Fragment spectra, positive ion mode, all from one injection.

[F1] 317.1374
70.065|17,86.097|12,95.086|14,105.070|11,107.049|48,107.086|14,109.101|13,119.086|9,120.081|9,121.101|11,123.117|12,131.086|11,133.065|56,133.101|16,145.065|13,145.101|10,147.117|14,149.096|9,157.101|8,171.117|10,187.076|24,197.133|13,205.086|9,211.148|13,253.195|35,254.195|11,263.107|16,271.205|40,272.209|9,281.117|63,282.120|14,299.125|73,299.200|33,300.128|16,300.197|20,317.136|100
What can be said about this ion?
Precursor loses 2 H2O to 281.117, 3 H2O to 263.107. Low-mass fragments fit 171.117 C13H15+, 157.101 C12H13+, 147.117 C11H15+, 145.101 C11H13+, 133.101 C10H13+, 131.086 C10H11+, 123.117 C9H15+, 121.101 C9H13+, 120.081 C8H10N+, 119.086 C9H11+, 109.101 C8H13+, 107.086 C8H11+, 105.070 C8H9+, 95.086 C7H11+, 86.097 C5H12N+, 70.065 C4H8N+. RT 166 s.

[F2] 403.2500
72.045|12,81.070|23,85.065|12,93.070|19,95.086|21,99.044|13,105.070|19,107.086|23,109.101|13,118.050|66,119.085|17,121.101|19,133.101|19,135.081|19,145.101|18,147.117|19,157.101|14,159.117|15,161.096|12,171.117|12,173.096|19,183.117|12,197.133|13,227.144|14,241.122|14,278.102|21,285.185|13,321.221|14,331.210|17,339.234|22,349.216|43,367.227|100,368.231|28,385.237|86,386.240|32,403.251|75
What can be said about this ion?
Precursor loses CH2O2 + H2O to 339.234. Low-mass fragments fit 171.117 C13H15+, 159.117 C12H15+, 157.101 C12H13+, 147.117 C11H15+, 145.101 C11H13+, 135.081 C9H11O+, 133.101 C10H13+, 121.101 C9H13+, 119.085 C9H11+, 118.050 C4H8NO3+, 109.101 C8H13+, 107.086 C8H11+, 105.070 C8H9+, 95.086 C7H11+, 93.070 C7H9+, 81.070 C6H9+, 72.045 C3H6NO+. RT 199 s.

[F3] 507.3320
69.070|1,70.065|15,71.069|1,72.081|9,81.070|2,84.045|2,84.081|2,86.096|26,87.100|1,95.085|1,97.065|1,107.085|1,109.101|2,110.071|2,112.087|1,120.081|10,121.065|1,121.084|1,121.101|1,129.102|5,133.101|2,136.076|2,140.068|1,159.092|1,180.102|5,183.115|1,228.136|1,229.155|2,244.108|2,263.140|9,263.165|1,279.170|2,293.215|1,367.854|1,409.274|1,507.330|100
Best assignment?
Low-mass fragments fit 133.101 C10H13+, 121.101 C9H13+, 120.081 C8H10N+, 109.101 C8H13+, 95.085 C7H11+, 86.096 C5H12N+, 84.081 C5H10N+, 84.045 C4H6NO+, 81.070 C6H9+, 72.081 C4H10N+, 70.065 C4H8N+. RT 172 s.

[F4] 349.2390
81.070|13 [C6H9+],93.070|9 [C7H9+],95.086|15 [C7H11+],105.070|8 [C8H9+],107.085|15 [C8H11+],109.101|9 [C8H13+],119.086|10 [C9H11+],121.065|12 [C8H9O+],121.101|9 [C9H13+],131.086|9 [C10H11+],133.101|14 [C10H13+],135.117|9 [C10H15+],145.101|12 [C11H13+],147.117|14 [C11H15+],149.133|6 [C11H17+],157.101|7 [C12H13+ (loss of C9H20O4)],159.117|10 [C12H15+ (loss of C9H18O4)],161.096|9 [C11H13O+ (loss of C10H20O3)],171.117|8 [C13H15+ (loss of C8H18O4)],183.117|6 [C14H15+ (loss of C7H18O4)],213.163|6 [C16H21+ (loss of C5H12O4)],225.164|7,243.174|13 [C17H23O+ (loss of C4H10O3)],253.195|5 [C19H25+ (loss of C2H8O4)],267.174|7 [C19H23O+ (loss of C2H10O3)],277.219|5,283.205|8 [C20H27O+ (loss of CH6O3)],285.185|14 [C19H25O2+ (loss of C2H8O2)],295.202|9,301.215|6 [C20H29O2+ (loss of CH4O2)],303.195|22 [C19H27O3+ (loss of C2H6O)],313.216|11 [C21H29O2+ (loss of 2 H2O)],331.190|25,331.227|10 [C21H31O3+ (loss of H2O)],332.193|6,349.238|100 [precursor]
Which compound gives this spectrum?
Composition C21H33O4+; not identified further. RT 178 s.

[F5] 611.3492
55.055|5 [C4H7+],70.065|30 [C4H8N+],72.081|20 [C4H10N+],83.086|10 [C6H11+],84.081|5 [C5H10N+],86.097|64 [C5H12N+],91.058|5,98.060|10 [C5H8NO+],120.081|11 [C8H10N+],123.056|3,124.075|5 [C7H10NO+],126.092|10 [C7H12NO+],129.102|5 [C6H13N2O+],136.076|12 [C8H10NO+],143.118|4,157.134|24 [C8H17N2O+],166.086|22 [C9H12NO2+],180.102|30 [C10H14NO2+],182.082|4,185.128|10 [C9H17N2O2+],199.108|3,227.101|4,242.150|9 [C11H20N3O3+],270.181|4,285.159|3,303.168|5,344.174|3,345.181|100 [C19H25N2O4+],346.186|21,355.070|3,470.265|31 [C26H36N3O5+ (loss of C7H11NO2)],471.268|10,486.259|21 [C26H36N3O6+ (loss of C7H11NO)],487.256|4,604.381|3,611.344|47 [precursor]
What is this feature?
Ion C33H47N4O7+, likely [M+H]+ of C33H46N4O7; structure open. RT 176 s.

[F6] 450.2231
70.065|11 [C4H8N+],72.081|49 [C4H10N+],81.070|6 [C6H9+],83.086|8 [C6H11+],84.081|7 [C5H10N+],86.097|29 [C5H12N+],95.086|4 [C7H11+],107.086|4 [C8H11+],109.101|7 [C8H13+],120.081|12 [C8H10N+],126.091|15 [C7H12NO+],135.117|6 [C10H15+],136.040|4 [C7H6NO2+],136.076|13 [C8H10NO+],164.071|84 [C9H10NO2+],165.074|10,171.115|6,178.123|5 [C11H16NO+],180.102|22 [C10H14NO2+],182.081|100 [C9H12NO3+],183.085|9,190.050|7 [C10H8NO3+],195.150|11 [C11H19N2O+],207.114|7 [C11H15N2O2+],218.045|5 [C11H8NO4+],236.055|11 [C11H10NO5+],254.066|14 [C11H12NO6+ (loss of C11H20N2O)],261.123|5 [C14H17N2O3+ (loss of C8H15NO4)],262.107|5 [C14H16NO4+ (loss of C8H16N2O3)],289.118|5 [C15H17N2O4+ (loss of C7H15NO3)],290.102|12 [C15H16NO5+ (loss of C7H16N2O2)],307.128|28 [C15H19N2O5+ (loss of C7H13NO2)],308.111|29,325.139|60 [C15H21N2O6+ (loss of C7H11NO)],326.144|11,395.297|7
Best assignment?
Ion formula probably C22H32N3O7+. This scan alone may not settle the call. RT 169 s.

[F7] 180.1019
56.965|12,59.050|1 [C3H7O+ (loss of C7H7NO)],73.028|1 [C3H5O2+ (loss of C7H9N)],79.055|1 [C6H7+ (loss of C4H7NO2)],81.070|1 [C6H9+ (loss of C4H5NO2)],91.054|1 [C7H7+ (loss of C3H7NO2)],93.070|1 [C7H9+ (loss of C3H5NO2)],97.991|6,105.033|2 [C7H5O+ (loss of C3H9NO)],105.070|1 [C8H9+ (loss of C2H5NO2)],107.085|1 [C8H11+ (loss of C2H3NO2)],108.081|1 [C7H10N+ (loss of C3H4O2)],111.968|1,116.002|4,116.972|2,119.085|1 [C9H11+ (loss of CH3NO2)],120.081|10 [C8H10N+ (loss of C2H4O2)],121.089|5 [C8H11N+•],121.101|2 [C9H13+ (loss of CHNO2)],123.081|1 [C8H11O+ (loss of C2H3NO)],133.101|1,134.097|1 [C9H12N+ (loss of CH2O2)],135.081|1 [C9H11O+ (loss of CH3NO)],135.117|1,138.091|2 [C8H12NO+ (loss of C2H2O)],145.101|1,162.091|6 [C10H12NO+ (loss of H2O)],163.095|1,163.112|1,180.102|100 [precursor]
Best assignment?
Composition C10H14NO2+; not identified further. RT 202 s.

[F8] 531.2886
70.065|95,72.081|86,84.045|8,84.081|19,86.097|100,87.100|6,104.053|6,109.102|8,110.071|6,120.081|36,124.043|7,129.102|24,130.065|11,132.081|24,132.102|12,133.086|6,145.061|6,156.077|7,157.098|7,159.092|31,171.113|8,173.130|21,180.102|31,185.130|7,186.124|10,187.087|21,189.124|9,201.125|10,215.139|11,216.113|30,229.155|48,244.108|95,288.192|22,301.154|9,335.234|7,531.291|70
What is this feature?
Low-mass fragments fit 159.092 C10H11N2+, 156.077 C6H10N3O2+, 145.061 C5H9N2O3+, 132.081 C9H10N+, 130.065 C9H8N+, 120.081 C8H10N+, 109.102 C8H13+, 86.097 C5H12N+, 84.081 C5H10N+, 84.045 C4H6NO+, 72.081 C4H10N+, 70.065 C4H8N+. RT 172 s.

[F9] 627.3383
70.065|37 [C4H8N+],72.081|15 [C4H10N+],83.086|10 [C6H11+],86.096|42 [C5H12N+],126.091|16 [C7H12NO+],136.076|15 [C8H10NO+],138.091|16 [C8H12NO+],150.092|12 [C9H12NO+],166.086|17 [C9H12NO2+],168.103|10 [C9H14NO2+],180.102|79 [C10H14NO2+],243.150|9 [C15H19N2O+],287.140|13 [C16H19N2O3+],289.155|21 [C16H21N2O3+],292.119|15 [C15H18NO5+],299.137|24 [C17H19N2O3+],301.154|26 [C17H21N2O3+],303.169|23 [C17H23N2O3+],317.151|10 [C17H21N2O4+],319.165|14 [C17H23N2O4+],335.163|13,359.160|19 [C19H23N2O5+],363.157|10 [C18H23N2O6+],377.171|87 [C19H25N2O6+],378.174|16,424.224|9 [C24H30N3O4+],466.234|57 [C26H32N3O5+ (loss of C7H15NO3)],467.238|21,484.245|31 [C26H34N3O6+ (loss of C7H13NO2)],485.248|10,488.237|15 [C25H34N3O7+ (loss of C8H13NO)],502.255|100 [C26H36N3O7+ (loss of C7H11NO)],503.259|30,591.318|22 [C33H43N4O6+ (loss of 2 H2O)],609.329|12 [C33H45N4O7+ (loss of H2O)],627.342|29 [precursor]
What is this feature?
Ion C33H47N4O8+, likely [M+H]+ of C33H46N4O8; structure open. Class: Tetrapyrroles and derivatives. RT 208 s.

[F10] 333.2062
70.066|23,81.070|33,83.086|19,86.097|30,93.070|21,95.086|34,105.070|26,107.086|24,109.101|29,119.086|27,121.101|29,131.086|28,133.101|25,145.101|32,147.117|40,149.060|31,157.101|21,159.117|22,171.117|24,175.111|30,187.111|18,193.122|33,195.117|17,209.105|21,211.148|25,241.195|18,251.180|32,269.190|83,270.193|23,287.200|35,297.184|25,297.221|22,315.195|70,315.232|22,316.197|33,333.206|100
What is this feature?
Precursor loses H2O to 315.195, CH2O2 to 287.200, CH2O2 + H2O to 269.190. Low-mass fragments fit 171.117 C13H15+, 159.117 C12H15+, 157.101 C12H13+, 147.117 C11H15+, 145.101 C11H13+, 133.101 C10H13+, 131.086 C10H11+, 121.101 C9H13+, 119.086 C9H11+, 109.101 C8H13+, 107.086 C8H11+, 105.070 C8H9+, 95.086 C7H11+, 93.070 C7H9+, 86.097 C5H12N+, 83.086 C6H11+, 81.070 C6H9+, 70.066 C4H8N+. RT 162 s.

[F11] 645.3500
70.065|1,72.081|1,86.097|2,126.091|1,164.071|2,180.102|3,182.081|1,194.118|2,196.097|3,292.118|1,311.081|2,321.179|1,333.062|100,334.065|72,335.060|39,336.062|6,359.160|1,361.176|1,377.171|9 [C19H25N2O6+],378.173|2,466.233|1,502.255|5 [C26H36N3O7+ (loss of C7H13NO2)],503.257|2
What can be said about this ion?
Ion C33H49N4O9+, likely [M+H]+ of C33H48N4O9; structure open. This scan alone may not settle the call. RT 187 s.

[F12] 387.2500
81.070|30 [C6H9+],93.070|28 [C7H9+],95.085|44 [C7H11+],105.070|31 [C8H9+],107.086|29 [C8H11+],109.101|24 [C8H13+],119.086|26 [C9H11+],121.101|31 [C9H13+],131.049|50 [C9H7O+],131.085|25 [C10H11+],133.101|28 [C10H13+],145.065|19 [C10H9O+],145.101|35 [C11H13+],147.117|29 [C11H15+],157.101|39 [C12H13+],159.117|31 [C12H15+],161.060|20 [C10H9O2+],162.068|100 [C10H10O2+•],171.117|33 [C13H15+],175.112|23 [C12H15O+],185.132|25 [C14H17+],197.133|23 [C15H17+ (loss of C7H19NaO4)],207.028|23,211.150|27,229.159|42 [C16H21O+ (loss of C6H15NaO3)],269.189|36,275.164|87,276.167|33,287.200|28 [C19H27O2+ (loss of C3H9NaO2)],333.209|35,337.071|60,351.233|74,352.234|24,369.243|96,370.244|31,387.254|70 [precursor]
Which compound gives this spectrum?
Ion formula probably C22H36NaO4+. RT 199 s.

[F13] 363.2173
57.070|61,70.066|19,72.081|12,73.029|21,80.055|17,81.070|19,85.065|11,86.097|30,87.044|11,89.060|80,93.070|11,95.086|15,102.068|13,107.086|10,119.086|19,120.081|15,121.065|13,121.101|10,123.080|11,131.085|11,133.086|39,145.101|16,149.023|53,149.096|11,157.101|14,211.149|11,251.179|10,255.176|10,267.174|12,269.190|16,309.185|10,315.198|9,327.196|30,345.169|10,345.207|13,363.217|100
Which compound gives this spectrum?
Precursor loses H2O to 345.207, 2 H2O to 327.196, 3 H2O to 309.185. Low-mass fragments fit 157.101 C12H13+, 145.101 C11H13+, 131.085 C10H11+, 121.101 C9H13+, 120.081 C8H10N+, 119.086 C9H11+, 107.086 C8H11+, 95.086 C7H11+, 93.070 C7H9+, 89.060 C4H9O2+, 87.044 C4H7O2+, 86.097 C5H12N+, 81.070 C6H9+, 73.029 C3H5O2+, 72.081 C4H10N+, 70.066 C4H8N+, 57.070 C4H9+. RT 162 s.

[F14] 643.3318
55.055|2,70.065|3,72.081|2,83.086|9 [C6H11+],84.081|2,86.097|6 [C5H12N+],126.091|21 [C7H12NO+],166.087|8 [C9H12NO2+],180.102|37 [C10H14NO2+],181.105|3,182.081|3,196.098|2,280.117|2,287.140|6 [C16H19N2O3+],289.155|6 [C16H21N2O3+],290.102|2,293.135|2,295.150|3,303.170|100 [C17H23N2O3+],304.172|17,308.113|7 [C15H18NO6+],329.150|9 [C18H21N2O4+],333.144|5 [C17H21N2O5+],347.159|10 [C18H23N2O5+],357.145|9 [C19H21N2O5+],375.156|9 [C19H23N2O6+],393.166|3,400.221|8,431.183|2,433.198|7 [C22H29N2O7+],482.230|9,500.239|20 [C26H34N3O7+ (loss of C7H13NO2)],501.243|8,518.251|7,607.315|2,643.326|2
Which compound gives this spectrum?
Ion C33H47N4O9+, likely [M+H]+ of C33H46N4O9; structure open. RT 207 s.

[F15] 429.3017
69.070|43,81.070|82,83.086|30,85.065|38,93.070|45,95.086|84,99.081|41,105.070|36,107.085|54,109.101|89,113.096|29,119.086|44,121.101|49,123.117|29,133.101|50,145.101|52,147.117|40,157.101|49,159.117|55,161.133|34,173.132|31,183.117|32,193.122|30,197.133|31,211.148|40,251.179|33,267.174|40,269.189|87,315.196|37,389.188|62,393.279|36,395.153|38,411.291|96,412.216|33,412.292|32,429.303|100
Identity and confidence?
Precursor loses H2O to 411.291. Low-mass fragments fit 173.132 C13H17+, 161.133 C12H17+, 159.117 C12H15+, 157.101 C12H13+, 147.117 C11H15+, 145.101 C11H13+, 133.101 C10H13+, 123.117 C9H15+, 121.101 C9H13+, 119.086 C9H11+, 109.101 C8H13+, 107.085 C8H11+, 105.070 C8H9+, 95.086 C7H11+, 93.070 C7H9+, 83.086 C6H11+, 81.070 C6H9+, 69.070 C5H9+. RT 190 s.

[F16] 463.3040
69.070|23 [C5H9+],81.070|97 [C6H9+],93.070|37 [C7H9+],95.086|63 [C7H11+],99.080|100 [C6H11O+],101.060|24 [C5H9O2+],105.070|28 [C8H9+],107.086|45 [C8H11+],109.101|97 [C8H13+],113.096|38 [C7H13O+],119.085|23 [C9H11+],121.101|44 [C9H13+],133.101|29 [C10H13+],135.117|31 [C10H15+],145.101|37 [C11H13+],147.117|27 [C11H15+],159.117|26 [C12H15+],163.112|21 [C11H15O+],171.116|33 [C13H15+],173.096|20 [C12H13O+],180.102|29,209.133|19 [C16H17+],229.158|20 [C16H21O+],251.180|33 [C19H23+],313.214|24,329.247|89 [C22H33O2+ (loss of C5H10O4)],330.250|20,381.279|31 [C26H37O2+ (loss of CH6O4)],391.263|19 [C27H35O2+ (loss of H8O4)],399.289|22 [C26H39O3+ (loss of CH2O2 + H2O)],409.267|39,427.273|65,427.325|46,428.286|22,428.327|20,445.290|55
Best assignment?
Composition C27H43O6+; not identified further. This scan alone may not settle the call. RT 199 s.

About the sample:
Sample origin: Rattus norvegicus
MS platform: Q Exactive
Material: feces
Dataset: ONR RatStudy
Accession: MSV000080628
